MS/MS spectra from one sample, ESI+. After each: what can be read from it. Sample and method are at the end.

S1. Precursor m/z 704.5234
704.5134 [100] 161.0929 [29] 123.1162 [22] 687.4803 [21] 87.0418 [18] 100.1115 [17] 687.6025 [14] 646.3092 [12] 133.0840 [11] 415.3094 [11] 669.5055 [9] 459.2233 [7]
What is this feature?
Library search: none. Formula: undetermined. By mass alone: 123.1162 C9H15+, 100.1115 C6H14N+. RT 765 s.

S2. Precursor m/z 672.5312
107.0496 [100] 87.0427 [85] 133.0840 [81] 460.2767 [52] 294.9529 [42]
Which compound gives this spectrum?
Ion formula probably C34H74NO11+. RT 661 s.

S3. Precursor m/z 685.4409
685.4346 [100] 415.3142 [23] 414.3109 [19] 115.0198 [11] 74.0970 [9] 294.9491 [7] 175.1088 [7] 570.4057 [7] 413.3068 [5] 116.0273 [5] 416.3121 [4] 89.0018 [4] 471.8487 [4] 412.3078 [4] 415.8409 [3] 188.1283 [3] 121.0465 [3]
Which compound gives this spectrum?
Ion formula probably C42H63NaO4P+. This ion alone may not settle the call. RT 733 s.

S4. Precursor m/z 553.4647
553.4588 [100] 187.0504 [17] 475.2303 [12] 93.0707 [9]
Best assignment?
Ion formula probably C35H62NaO3+. This ion alone may not settle the call. RT 786 s.

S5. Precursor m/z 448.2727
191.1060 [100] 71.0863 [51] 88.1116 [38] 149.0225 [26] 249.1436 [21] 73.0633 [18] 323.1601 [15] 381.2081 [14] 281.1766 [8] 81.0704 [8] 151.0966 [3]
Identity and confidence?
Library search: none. Formula: undetermined. By mass alone: 88.1116 C5H14N+, 81.0704 C6H9+, 71.0863 C5H11+. RT 793 s.

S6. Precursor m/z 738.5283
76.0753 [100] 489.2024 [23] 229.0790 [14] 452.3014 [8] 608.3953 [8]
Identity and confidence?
Ion formula probably C50H69NNaO2+. This scan alone may not settle the call. Estimated probability 0.81. RT 783 s.
Annotated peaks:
76.0753: C3H10NO+

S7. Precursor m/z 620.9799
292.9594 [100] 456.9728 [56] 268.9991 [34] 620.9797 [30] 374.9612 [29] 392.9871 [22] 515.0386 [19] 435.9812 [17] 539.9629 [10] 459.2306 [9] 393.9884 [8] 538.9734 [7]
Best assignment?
Reads as inorganic or metal-containing ion. This scan alone may not settle the call. Estimated probability 0.62. RT 832 s.

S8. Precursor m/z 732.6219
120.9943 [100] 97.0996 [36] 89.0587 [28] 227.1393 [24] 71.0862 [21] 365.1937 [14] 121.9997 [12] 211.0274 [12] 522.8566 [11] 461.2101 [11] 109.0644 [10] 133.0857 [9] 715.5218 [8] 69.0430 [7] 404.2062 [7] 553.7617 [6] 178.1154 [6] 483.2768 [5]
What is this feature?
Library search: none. Formula: undetermined. By mass alone: 89.0587 C4H9O2+, 71.0862 C5H11+. Possible markers: 89.0587 (polyethylene glycol unit). RT 757 s.

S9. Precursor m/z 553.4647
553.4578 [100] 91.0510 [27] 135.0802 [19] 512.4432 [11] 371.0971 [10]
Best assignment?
Tentatively Irganox 1076, CCCCCCCCCCCCCCCCCCOC(=O)CCc1cc(C(C)(C)C)c(O)c(C(C)(C)C)c1 or a related isomer (C35H62O3, [M+Na]+). Likely class: Fatty Acyls. This ion alone may not settle the call. Estimated probability 0.62. RT 671 s.
Annotated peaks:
553.4578: C35H62NaO3+ (precursor)
135.0802: C9H11O+

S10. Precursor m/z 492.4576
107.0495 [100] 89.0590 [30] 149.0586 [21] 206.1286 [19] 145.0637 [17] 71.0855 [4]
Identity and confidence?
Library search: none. Ranked ion formulas (unconfirmed): C30H58N3O2+, score 0.42. By mass alone: 107.0495 C7H7O+, 89.0590 C4H9O2+. Possible markers: 89.0590 (polyethylene glycol unit). RT 753 s.

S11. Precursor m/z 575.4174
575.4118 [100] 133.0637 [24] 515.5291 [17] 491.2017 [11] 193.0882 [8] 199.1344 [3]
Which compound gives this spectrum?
Ion formula probably C29H60NaO9+. This ion alone may not settle the call. RT 715 s.

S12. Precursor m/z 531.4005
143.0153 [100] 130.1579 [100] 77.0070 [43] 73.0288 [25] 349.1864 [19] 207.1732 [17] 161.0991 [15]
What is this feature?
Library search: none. Formula: undetermined. By mass alone: 130.1579 C8H20N+, 73.0288 C3H5O2+. RT 740 s.

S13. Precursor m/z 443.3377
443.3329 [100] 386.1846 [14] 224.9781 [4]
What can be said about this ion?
The ion is C23H48NaO6+. This ion alone may not settle the call. RT 811 s.

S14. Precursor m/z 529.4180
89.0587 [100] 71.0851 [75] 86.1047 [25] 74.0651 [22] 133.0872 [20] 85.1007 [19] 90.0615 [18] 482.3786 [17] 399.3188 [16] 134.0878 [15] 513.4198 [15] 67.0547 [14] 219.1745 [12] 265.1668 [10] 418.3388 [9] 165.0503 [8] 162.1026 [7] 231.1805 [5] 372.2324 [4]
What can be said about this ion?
Likely formula C26H54O9 ([M+NH4]+, ion C26H58NO9+). Likely class: Organooxygen compounds. The selected precursor is its M+1 isotope peak. Estimated probability 0.85. RT 710 s.

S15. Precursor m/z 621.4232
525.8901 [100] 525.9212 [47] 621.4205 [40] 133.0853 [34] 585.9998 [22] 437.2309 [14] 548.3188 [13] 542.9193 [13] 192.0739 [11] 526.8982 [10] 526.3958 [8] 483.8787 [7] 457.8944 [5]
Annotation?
Ion formula probably C30H62NaO11+. This ion alone may not settle the call. Much of the strong signal is not assigned to this ion. RT 812 s.

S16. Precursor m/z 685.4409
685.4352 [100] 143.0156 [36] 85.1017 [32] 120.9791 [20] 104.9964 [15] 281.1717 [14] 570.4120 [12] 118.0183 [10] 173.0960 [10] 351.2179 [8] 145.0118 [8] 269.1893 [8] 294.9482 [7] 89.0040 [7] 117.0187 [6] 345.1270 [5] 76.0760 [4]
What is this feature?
Ion formula probably C42H63NaO4P+. This ion alone may not settle the call. RT 786 s.

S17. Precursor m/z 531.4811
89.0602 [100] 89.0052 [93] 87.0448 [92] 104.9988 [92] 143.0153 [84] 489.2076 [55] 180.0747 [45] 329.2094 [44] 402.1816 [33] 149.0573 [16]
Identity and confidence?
Ion formula probably C35H63O3+. This ion alone may not settle the call. RT 782 s.

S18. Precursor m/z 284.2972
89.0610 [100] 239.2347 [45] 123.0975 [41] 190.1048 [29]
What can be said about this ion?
The ion is C18H38NO+. RT 737 s.

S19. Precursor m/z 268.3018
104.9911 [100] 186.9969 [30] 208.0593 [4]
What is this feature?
Ion formula probably C18H38N+. Much of the strong signal is not assigned to this ion. RT 816 s.

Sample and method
Mass spectrometer: 6560 Q-TOF LC/MS
Study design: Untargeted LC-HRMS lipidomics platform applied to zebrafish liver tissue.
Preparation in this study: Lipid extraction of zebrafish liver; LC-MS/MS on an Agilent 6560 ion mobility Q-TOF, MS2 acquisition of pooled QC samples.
Run details: run type: pooled QC
Project: Lipidomics of zebrafish liver tissues
